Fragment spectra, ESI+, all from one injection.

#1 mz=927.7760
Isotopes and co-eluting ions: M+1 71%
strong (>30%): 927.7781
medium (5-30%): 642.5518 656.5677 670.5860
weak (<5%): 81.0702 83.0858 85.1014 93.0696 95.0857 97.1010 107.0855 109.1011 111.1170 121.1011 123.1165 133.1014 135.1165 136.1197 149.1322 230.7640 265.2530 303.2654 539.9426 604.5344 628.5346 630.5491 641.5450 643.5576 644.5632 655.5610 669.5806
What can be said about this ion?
Composition C57H108KO6+; not identified further. Another ion of the same compound would help confirm this. RT 18.1 min. Collision energy 25.

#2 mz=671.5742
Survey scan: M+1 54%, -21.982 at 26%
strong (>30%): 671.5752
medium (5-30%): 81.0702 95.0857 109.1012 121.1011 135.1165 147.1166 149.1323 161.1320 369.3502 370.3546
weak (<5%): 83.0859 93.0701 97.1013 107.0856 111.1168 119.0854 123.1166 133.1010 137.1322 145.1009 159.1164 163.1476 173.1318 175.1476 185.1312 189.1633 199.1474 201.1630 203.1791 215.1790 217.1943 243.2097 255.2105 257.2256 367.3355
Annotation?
Tentatively the lipid CE 20:5 (C47H74O2, [M+H]+). RT 18.2 min. Collision energy 25.
Annotated peaks: m/z 671.5752 precursor; m/z 367.3355 C27H43+; m/z 257.2256 C19H29+; m/z 255.2105 C19H27+; m/z 217.1943 C16H25+; m/z 215.1790 C16H23+; m/z 203.1791 C15H23+; m/z 201.1630 C15H21+; m/z 199.1474 C15H19+; m/z 189.1633 C14H21+; m/z 175.1476 C13H19+; m/z 173.1318 C13H17+; m/z 163.1476 C12H19+; m/z 161.1320 C12H17+; m/z 159.1164 C12H15+; m/z 149.1323 C11H17+; m/z 147.1166 C11H15+; m/z 145.1009 C11H13+; m/z 137.1322 C10H17+; m/z 135.1165 C10H15+; m/z 133.1010 C10H13+; m/z 123.1166 C9H15+; m/z 121.1011 C9H13+; m/z 119.0854 C9H11+; m/z 111.1168 C8H15+; m/z 109.1012 C8H13+; m/z 107.0856 C8H11+; m/z 97.1013 C7H13+; m/z 95.0857 C7H11+; m/z 93.0701 C7H9+; m/z 83.0859 C6H11+; m/z 81.0702 C6H9+

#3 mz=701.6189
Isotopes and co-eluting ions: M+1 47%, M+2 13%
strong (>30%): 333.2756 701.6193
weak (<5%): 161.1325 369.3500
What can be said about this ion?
Tentatively the lipid CE 20:1 (C47H82O2, [M+Na]+). RT 18.1 min. Collision energy 25.
Annotated peaks: m/z 701.6193 precursor; m/z 333.2756 C20H38NaO2+; m/z 161.1325 C12H17+

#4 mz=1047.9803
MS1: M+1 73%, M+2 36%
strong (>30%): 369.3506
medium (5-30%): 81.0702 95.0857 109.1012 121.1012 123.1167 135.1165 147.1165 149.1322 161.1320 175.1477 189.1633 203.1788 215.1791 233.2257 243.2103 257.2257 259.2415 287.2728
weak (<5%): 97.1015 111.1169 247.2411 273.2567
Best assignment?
Fragments with one fitting formula: 161.1320 C12H17+, 149.1322 C11H17+, 147.1165 C11H15+, 135.1165 C10H15+, 123.1167 C9H15+, 121.1012 C9H13+, 109.1012 C8H13+, 95.0857 C7H11+, 81.0702 C6H9+. RT 18.1 min. Collision energy 25.

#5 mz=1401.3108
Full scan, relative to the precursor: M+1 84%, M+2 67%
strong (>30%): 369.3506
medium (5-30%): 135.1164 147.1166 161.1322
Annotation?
Fragments with one fitting formula: 161.1322 C12H17+, 147.1166 C11H15+, 135.1164 C10H15+. RT 18.2 min. Collision energy 25.

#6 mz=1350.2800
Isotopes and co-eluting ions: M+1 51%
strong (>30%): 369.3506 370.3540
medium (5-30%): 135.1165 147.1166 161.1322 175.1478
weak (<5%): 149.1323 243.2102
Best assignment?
Fragments with one fitting formula: 161.1322 C12H17+, 147.1166 C11H15+, 135.1165 C10H15+. RT 18.2 min. Collision energy 25.

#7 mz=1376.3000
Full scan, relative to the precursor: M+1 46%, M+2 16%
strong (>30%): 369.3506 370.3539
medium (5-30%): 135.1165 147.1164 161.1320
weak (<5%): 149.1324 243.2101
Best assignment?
Fragments with one fitting formula: 147.1164 C11H15+, 135.1165 C10H15+. RT 18.1 min. Collision energy 25.

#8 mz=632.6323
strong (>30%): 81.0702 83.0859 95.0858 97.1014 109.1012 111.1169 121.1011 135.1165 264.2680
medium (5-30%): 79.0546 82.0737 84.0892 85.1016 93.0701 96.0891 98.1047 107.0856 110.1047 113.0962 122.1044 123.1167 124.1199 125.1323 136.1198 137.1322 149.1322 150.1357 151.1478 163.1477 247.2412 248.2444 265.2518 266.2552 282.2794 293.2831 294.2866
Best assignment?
Ion formula probably C42H82NO2+. The call may need more than this one scan. The spectrum may be mixed. RT 18.1 min. Collision energy 25.
Annotated peaks: m/z 293.2831 C20H37O+; m/z 282.2794 C18H36NO+; m/z 265.2518 C18H33O+; m/z 264.2680 C18H34N+; m/z 247.2412 C18H31+; m/z 163.1477 C12H19+; m/z 151.1478 C11H19+; m/z 149.1322 C11H17+; m/z 137.1322 C10H17+; m/z 135.1165 C10H15+; m/z 125.1323 C9H17+; m/z 123.1167 C9H15+; m/z 121.1011 C9H13+; m/z 113.0962 C7H13O+; m/z 111.1169 C8H15+; m/z 109.1012 C8H13+; m/z 107.0856 C8H11+; m/z 97.1014 C7H13+; m/z 95.0858 C7H11+; m/z 93.0701 C7H9+; m/z 85.1016 C6H13+; m/z 83.0859 C6H11+; m/z 81.0702 C6H9+; m/z 79.0546 C6H7+

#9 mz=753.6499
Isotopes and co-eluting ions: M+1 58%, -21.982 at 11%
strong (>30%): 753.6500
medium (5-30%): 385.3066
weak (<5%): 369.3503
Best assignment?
Tentatively the lipid CE 24:3 (C51H86O2, [M+Na]+). RT 18.2 min. Collision energy 25.
Annotated peaks: m/z 753.6500 precursor; m/z 385.3066 C24H42NaO2+

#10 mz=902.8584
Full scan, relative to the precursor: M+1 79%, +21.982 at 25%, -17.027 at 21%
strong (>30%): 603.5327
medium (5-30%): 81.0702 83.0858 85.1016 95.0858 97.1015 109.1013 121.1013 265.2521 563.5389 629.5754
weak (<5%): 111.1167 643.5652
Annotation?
Fragments with one fitting formula: 121.1013 C9H13+, 109.1013 C8H13+, 97.1015 C7H13+, 95.0858 C7H11+, 85.1016 C6H13+, 83.0858 C6H11+, 81.0702 C6H9+. RT 18.1 min. Collision energy 25.

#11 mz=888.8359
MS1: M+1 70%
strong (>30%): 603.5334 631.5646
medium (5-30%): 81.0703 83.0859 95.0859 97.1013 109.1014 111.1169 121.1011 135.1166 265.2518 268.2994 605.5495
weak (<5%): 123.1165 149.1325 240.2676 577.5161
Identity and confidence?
Ion formula probably C57H110NO5+. RT 18.1 min. Collision energy 25.
Annotated peaks: m/z 631.5646 C41H75O4+; m/z 605.5495 C39H73O4+; m/z 603.5334 C39H71O4+; m/z 268.2994 C18H38N+; m/z 265.2518 C18H33O+; m/z 149.1325 C11H17+; m/z 135.1166 C10H15+; m/z 123.1165 C9H15+; m/z 121.1011 C9H13+; m/z 111.1169 C8H15+; m/z 109.1014 C8H13+; m/z 97.1013 C7H13+; m/z 95.0859 C7H11+; m/z 83.0859 C6H11+; m/z 81.0703 C6H9+

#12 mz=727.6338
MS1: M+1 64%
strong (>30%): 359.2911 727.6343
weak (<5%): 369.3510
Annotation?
Likely the lipid CE 22:2 (C49H84O2, [M+Na]+). RT 18.1 min. Collision energy 25.
Annotated peaks: m/z 727.6343 precursor; m/z 369.3510 C27H45+; m/z 359.2911 C22H40NaO2+

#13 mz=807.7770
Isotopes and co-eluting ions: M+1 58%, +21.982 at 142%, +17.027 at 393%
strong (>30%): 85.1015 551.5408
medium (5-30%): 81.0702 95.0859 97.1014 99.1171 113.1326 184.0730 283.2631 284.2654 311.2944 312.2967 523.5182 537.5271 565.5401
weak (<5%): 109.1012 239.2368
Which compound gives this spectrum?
Fragments with one fitting formula: 113.1326 C8H17+, 99.1171 C7H15+, 97.1014 C7H13+, 95.0859 C7H11+, 85.1015 C6H13+, 81.0702 C6H9+. RT 18.1 min. Collision energy 25.

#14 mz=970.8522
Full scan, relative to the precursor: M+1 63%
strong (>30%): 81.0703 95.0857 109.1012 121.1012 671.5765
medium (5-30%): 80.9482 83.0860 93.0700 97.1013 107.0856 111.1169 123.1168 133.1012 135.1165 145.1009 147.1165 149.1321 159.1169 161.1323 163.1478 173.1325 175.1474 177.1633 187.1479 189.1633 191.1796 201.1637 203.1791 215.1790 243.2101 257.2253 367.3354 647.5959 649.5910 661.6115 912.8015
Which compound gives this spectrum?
Fragments with one fitting formula: 173.1325 C13H17+, 163.1478 C12H19+, 161.1323 C12H17+, 159.1169 C12H15+, 149.1321 C11H17+, 147.1165 C11H15+, 145.1009 C11H13+, 135.1165 C10H15+, 133.1012 C10H13+, 123.1168 C9H15+, 121.1012 C9H13+, 111.1169 C8H15+, 109.1012 C8H13+, 107.0856 C8H11+, 97.1013 C7H13+, 95.0857 C7H11+, 93.0700 C7H9+, 83.0860 C6H11+, 81.0703 C6H9+. RT 18.1 min. Collision energy 25.

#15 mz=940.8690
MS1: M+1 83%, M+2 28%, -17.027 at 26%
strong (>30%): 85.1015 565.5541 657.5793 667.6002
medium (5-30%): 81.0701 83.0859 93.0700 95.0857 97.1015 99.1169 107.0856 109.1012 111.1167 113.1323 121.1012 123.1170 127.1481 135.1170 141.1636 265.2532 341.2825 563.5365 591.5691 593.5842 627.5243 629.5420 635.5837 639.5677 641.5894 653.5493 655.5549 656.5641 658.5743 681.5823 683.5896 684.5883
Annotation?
Composition C61H114NO5+; not identified further. Likely class: Glycerolipids. This scan alone may not settle the call. RT 18.1 min. Collision energy 25.
Annotated peaks: m/z 655.5549 C42H73NO4+•; m/z 565.5541 C37H73O3+; m/z 265.2532 C18H33O+; m/z 141.1636 C10H21+; m/z 135.1170 C10H15+; m/z 127.1481 C9H19+; m/z 123.1170 C9H15+; m/z 121.1012 C9H13+; m/z 113.1323 C8H17+; m/z 111.1167 C8H15+; m/z 109.1012 C8H13+; m/z 107.0856 C8H11+; m/z 99.1169 C7H15+; m/z 97.1015 C7H13+; m/z 95.0857 C7H11+; m/z 93.0700 C7H9+; m/z 85.1015 C6H13+; m/z 83.0859 C6H11+; m/z 81.0701 C6H9+

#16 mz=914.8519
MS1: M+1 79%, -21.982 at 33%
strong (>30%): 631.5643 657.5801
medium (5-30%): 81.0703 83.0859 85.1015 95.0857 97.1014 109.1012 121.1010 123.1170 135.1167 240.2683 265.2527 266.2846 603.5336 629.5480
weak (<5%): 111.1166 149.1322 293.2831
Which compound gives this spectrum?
Ion formula probably C59H112NO5+. RT 18.2 min. Collision energy 25.
Annotated peaks: m/z 657.5801 C43H77O4+; m/z 631.5643 C41H75O4+; m/z 603.5336 C39H71O4+; m/z 293.2831 C20H37O+; m/z 266.2846 C18H36N+; m/z 265.2527 C18H33O+; m/z 240.2683 C16H34N+; m/z 149.1322 C11H17+; m/z 135.1167 C10H15+; m/z 123.1170 C9H15+; m/z 121.1010 C9H13+; m/z 111.1166 C8H15+; m/z 109.1012 C8H13+; m/z 97.1014 C7H13+; m/z 95.0857 C7H11+; m/z 85.1015 C6H13+; m/z 83.0859 C6H11+; m/z 81.0703 C6H9+

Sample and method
Organism: Homo sapiens
Instrument: ABI Sciex 6600 TripleTOF
Sample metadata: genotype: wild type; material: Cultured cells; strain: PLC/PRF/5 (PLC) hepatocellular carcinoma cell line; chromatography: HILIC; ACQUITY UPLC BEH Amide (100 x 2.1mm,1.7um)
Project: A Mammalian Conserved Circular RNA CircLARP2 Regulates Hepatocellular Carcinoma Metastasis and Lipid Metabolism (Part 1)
